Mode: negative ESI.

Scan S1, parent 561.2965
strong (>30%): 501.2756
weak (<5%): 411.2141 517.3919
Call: Formula candidates: C33H41N2O6- 0.62. If right, neutral C33H42N2O6, [M-H]-. Losses from the precursor: C2H4O2 to 501.2756. The spectrum may be mixed. Retention time: 4368 s. Collision energy 35.

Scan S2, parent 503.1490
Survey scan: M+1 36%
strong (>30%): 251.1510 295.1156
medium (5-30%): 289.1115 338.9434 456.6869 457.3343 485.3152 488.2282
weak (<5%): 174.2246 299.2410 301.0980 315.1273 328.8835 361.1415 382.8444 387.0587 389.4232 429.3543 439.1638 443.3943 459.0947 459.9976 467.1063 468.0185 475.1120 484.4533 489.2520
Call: Formula candidates: C24H27N2O8S- 0.09. Retention time: 4372 s. Collision energy 35.

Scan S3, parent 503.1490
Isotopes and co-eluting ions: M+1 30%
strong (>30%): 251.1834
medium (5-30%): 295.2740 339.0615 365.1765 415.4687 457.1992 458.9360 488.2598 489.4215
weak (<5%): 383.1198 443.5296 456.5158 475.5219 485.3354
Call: Formula candidates: C24H27N2O8S- 0.11. Retention time: 4401 s. Collision energy 35.

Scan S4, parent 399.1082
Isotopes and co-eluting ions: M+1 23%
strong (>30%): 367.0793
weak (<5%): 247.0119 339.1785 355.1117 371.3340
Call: Ion formula probably C21H19O8-. Retention time: 4406 s. Collision energy 35.

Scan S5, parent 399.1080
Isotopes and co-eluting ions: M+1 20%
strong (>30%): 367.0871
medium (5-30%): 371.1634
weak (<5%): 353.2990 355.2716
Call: Ion formula probably C21H19O8-. A better scan would help confirm this. Much of the strong signal is not assigned to this ion. Retention time: 4408 s. Collision energy 35.

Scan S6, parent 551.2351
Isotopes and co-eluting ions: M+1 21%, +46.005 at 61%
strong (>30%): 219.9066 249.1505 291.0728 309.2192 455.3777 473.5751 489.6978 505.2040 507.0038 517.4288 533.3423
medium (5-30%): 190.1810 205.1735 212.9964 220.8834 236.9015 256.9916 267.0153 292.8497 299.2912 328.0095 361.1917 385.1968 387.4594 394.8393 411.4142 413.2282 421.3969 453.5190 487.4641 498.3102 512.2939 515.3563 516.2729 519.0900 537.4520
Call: Ion formula probably C24H39O14-. Much of the strong signal is not assigned to this ion. Retention time: 4437 s. Collision energy 35.

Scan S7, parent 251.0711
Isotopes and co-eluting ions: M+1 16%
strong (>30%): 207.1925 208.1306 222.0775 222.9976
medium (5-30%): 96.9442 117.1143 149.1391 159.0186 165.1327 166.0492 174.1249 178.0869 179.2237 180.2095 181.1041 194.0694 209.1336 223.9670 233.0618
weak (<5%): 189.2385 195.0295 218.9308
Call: Losses from the precursor: H2O to 233.0618. Retention time: 4468 s. Collision energy 35.

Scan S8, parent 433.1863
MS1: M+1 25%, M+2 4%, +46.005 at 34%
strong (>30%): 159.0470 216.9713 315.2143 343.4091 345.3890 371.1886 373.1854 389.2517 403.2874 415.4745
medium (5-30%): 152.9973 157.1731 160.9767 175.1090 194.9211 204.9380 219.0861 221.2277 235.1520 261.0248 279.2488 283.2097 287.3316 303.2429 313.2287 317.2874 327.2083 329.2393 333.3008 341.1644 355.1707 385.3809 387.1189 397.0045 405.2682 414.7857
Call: Ion formula probably C23H29O8-. Much of the strong signal is not assigned to this ion. Retention time: 4494 s. Collision energy 35.

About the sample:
Listed for the study as a whole: Petroselinum crispum, blank sample
Acquired on: LTQ-FT (Thermo Fisher Scientific)
Sample: cultivar: Paramount; treatment: cultivation shelf grown, 15N labeled; tissue: root
Data set: LC-MS analysis of parsley
